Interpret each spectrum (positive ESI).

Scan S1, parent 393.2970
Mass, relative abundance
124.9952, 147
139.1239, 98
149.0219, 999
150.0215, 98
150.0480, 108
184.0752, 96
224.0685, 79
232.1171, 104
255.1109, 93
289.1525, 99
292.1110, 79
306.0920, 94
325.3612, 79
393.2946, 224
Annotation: Best ion formula, uncertain: C22H42NaO4+. This scan alone may not settle the call. RT 585 s.

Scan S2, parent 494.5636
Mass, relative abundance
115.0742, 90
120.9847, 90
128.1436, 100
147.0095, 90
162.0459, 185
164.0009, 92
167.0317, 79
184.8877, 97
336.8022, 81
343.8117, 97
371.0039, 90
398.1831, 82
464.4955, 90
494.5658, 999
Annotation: Best ion formula, uncertain: C34H72N+. This scan alone may not settle the call. RT 738 s.

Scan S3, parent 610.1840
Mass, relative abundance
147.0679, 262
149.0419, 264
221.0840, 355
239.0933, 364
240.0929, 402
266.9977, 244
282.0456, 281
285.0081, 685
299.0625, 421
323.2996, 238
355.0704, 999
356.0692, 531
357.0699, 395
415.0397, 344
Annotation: Reads as siloxane background ion. This scan alone may not settle the call. Confidence 0.93. RT 761 s.

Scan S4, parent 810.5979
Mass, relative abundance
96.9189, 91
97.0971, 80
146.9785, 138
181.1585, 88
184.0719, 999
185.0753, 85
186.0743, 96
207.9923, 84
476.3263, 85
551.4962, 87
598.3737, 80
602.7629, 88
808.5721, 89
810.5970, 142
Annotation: Probably PC 38:4, C46H84NO8P, as [M+H]+. Confidence 0.75. RT 450 s.
Fragment ions: 181.1585 C12H21O+; 476.3263 C28H47NO3P+; 810.5970 precursor

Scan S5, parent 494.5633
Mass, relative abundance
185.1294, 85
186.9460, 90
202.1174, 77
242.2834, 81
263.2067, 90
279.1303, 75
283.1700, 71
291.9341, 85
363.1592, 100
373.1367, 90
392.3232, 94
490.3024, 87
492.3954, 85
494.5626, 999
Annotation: Best ion formula, uncertain: C34H72N+. This scan alone may not settle the call. RT 550 s.

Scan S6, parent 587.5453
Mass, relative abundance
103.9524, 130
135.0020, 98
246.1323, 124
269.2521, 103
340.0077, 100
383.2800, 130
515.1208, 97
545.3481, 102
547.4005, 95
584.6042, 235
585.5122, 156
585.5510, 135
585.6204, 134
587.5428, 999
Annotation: Best ion formula, uncertain: C36H72N2NaO2+. This ion alone may not settle the call. RT 708 s.

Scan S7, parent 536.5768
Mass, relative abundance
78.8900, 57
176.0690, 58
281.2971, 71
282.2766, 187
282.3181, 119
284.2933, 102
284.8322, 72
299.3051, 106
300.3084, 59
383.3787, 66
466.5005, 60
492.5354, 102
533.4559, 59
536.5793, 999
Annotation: Best ion formula, uncertain: C36H74NO+. This scan alone may not settle the call. RT 629 s.

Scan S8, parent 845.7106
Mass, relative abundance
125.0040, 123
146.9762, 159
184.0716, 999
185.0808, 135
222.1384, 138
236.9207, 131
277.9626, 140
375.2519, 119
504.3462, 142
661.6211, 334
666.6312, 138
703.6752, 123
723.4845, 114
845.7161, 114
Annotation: Tentatively the lipid PC O-40:2 (C48H94NO7P, [M+NH4]+). Confidence 0.57. RT 482 s.
Fragment ions: 185.0808 C9H13O4+; 504.3462 C26H51NO6P+; 703.6752 C43H92O4P+; 845.7161 precursor

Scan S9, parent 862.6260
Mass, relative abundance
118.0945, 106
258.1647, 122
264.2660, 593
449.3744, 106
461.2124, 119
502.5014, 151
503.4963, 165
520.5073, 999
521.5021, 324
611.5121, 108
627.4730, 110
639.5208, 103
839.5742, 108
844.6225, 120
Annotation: Probably Hex2Cer 34:1;O2, C46H87NO13, as [M+H]+. Confidence 0.86. RT 624 s.
Fragment ions: 264.2660 C18H34N+; 449.3744 C32H49O+; 520.5073 C34H66NO2+; 639.5208 C38H71O7+

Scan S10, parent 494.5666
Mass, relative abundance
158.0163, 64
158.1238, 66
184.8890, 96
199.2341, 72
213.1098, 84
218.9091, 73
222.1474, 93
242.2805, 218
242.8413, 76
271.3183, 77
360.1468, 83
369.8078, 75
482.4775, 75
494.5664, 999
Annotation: Best ion formula, uncertain: C34H72N+. This scan alone may not settle the call. RT 676 s.

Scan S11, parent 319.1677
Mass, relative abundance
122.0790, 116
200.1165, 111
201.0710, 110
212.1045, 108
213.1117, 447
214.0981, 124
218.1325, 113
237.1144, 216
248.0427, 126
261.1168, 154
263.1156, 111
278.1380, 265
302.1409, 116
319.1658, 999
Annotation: Losses from the precursor: NH3 to 302.1409. RT 794 s.

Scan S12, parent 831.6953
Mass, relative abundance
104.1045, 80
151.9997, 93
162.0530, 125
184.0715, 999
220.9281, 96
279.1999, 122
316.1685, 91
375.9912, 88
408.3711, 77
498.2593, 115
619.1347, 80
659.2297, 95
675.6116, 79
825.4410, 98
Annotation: Probably SM 42:1;O3, C47H95N2O7P, as [M+H]+. Confidence 0.74. RT 401 s.
Fragment ions: 162.0530 C9H8NO2+

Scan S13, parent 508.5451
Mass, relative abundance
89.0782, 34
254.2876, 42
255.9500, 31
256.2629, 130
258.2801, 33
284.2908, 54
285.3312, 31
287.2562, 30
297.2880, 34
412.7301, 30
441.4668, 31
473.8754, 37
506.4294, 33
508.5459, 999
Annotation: Best ion formula, uncertain: C34H70NO+. RT 598 s.

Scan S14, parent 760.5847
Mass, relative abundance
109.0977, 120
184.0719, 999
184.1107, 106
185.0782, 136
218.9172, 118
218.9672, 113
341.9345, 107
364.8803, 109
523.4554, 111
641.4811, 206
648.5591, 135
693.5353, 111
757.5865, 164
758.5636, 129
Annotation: Probably PC 34:1, C42H82NO8P, as [M+H]+. Confidence 0.74. RT 756 s.
Fragment ions: 184.1107 C13H14N+; 218.9672 C6H4O7P+; 693.5353 C38H78O8P+ (C4H5N lost)

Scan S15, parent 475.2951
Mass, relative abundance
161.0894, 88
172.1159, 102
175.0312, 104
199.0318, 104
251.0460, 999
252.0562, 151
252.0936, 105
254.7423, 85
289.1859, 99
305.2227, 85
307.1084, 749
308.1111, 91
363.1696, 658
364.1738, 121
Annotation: Best ion formula, uncertain: C28H44O4P+. This scan alone may not settle the call. Confidence 0.77. RT 499 s.
Fragment ions: 251.0460 C12H12O4P+; 307.1084 C16H20O4P+; 363.1696 C20H28O4P+
Candidates for C28H43O4P [M+H]+, with the chance of each: 15% CC(C)(C)CC(C)(C)c1ccc(OP(=O)(O)Oc2ccc(C(C)(C)CC(C)(C)C)cc2)cc1; 6% bis(2,4-ditert-butylphenyl) hydrogen phosphate, CC(C)(C)c1ccc(OP(=O)(O)Oc2ccc(C(C)(C)C)cc2C(C)(C)C)c(C(C)(C)C)c1; 4% bis(4-octylphenyl) hydrogen phosphate, CCCCCCCCc1ccc(OP(=O)(O)Oc2ccc(CCCCCCCC)cc2)cc1; 75% something else

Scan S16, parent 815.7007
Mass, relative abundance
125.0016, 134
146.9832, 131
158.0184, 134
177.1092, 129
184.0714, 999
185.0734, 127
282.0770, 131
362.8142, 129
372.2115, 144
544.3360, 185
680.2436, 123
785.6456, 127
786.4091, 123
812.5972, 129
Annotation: Probably SM 42:1;O2, C47H95N2O6P, as [M+H]+. RT 414 s.

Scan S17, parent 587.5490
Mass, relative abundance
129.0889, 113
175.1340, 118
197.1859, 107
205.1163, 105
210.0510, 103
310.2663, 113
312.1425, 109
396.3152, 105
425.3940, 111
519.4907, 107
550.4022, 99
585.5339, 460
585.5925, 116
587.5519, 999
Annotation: The ion is C36H72N2NaO2+. This ion alone may not settle the call. RT 694 s.

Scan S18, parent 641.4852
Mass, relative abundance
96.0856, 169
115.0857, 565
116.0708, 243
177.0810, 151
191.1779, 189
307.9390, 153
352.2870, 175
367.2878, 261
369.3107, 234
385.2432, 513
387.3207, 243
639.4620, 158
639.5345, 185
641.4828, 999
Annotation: By mass alone: 116.0708 C5H10NO2+, 115.0857 C5H11N2O+. RT 648 s.

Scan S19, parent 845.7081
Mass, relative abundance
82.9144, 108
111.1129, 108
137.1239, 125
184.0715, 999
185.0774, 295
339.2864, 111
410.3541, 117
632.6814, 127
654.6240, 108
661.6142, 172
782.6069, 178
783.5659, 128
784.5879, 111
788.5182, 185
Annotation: Probably PC O-40:2, C48H94NO7P, as [M+NH4]+. RT 493 s.

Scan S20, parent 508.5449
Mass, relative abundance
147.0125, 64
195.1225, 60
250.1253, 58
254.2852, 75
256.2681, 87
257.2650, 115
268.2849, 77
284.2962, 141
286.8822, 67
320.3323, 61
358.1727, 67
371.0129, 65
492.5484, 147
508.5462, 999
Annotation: Best ion formula, uncertain: C34H70NO+. RT 676 s.

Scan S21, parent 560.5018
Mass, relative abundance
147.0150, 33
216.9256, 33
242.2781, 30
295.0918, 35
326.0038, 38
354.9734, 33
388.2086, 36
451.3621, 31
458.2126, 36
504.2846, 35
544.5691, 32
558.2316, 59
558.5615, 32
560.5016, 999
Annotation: The ion is C34H67NNaO3+. This ion alone may not settle the call. RT 761 s.

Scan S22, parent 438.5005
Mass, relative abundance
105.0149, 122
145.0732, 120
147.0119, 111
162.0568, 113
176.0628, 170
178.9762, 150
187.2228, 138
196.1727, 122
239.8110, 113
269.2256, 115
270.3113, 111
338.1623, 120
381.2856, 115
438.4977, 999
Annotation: Best ion formula, uncertain: C30H64N+. This scan alone may not settle the call. Some main peaks are unassigned, so the spectrum may be mixed. RT 726 s.

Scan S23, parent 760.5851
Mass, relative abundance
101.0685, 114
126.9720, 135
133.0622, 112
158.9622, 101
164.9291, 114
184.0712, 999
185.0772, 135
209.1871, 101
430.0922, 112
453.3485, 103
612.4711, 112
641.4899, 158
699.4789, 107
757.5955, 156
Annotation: Probably PC 34:1, C42H82NO8P, as [M+H]+. Confidence 0.74. RT 749 s.
Fragment ions: 453.3485 C27H50O3P+; 612.4711 C35H67NO5P+; 641.4899 C37H70O6P+

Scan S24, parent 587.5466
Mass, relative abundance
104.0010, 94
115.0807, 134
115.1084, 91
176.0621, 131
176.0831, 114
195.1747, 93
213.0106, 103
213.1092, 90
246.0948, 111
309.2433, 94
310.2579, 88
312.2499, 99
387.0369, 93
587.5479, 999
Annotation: Best ion formula, uncertain: C36H72N2NaO2+. This ion alone may not settle the call. RT 677 s.

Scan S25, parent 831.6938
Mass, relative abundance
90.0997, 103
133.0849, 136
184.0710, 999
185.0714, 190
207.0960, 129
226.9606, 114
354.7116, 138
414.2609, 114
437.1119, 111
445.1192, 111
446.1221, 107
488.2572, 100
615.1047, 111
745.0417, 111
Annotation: Tentatively the lipid SM 42:0;O4 (C47H97N2O8P, [M+H-H2O]+). Confidence 0.57. RT 393 s.

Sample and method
Study organism: Homo sapiens
Mass spectrometer: maXis
Preparation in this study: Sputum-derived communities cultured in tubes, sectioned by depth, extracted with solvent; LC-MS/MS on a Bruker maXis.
Material: sputum culture section
Treatment: untreated
Dataset: 3D WinCF Tubes
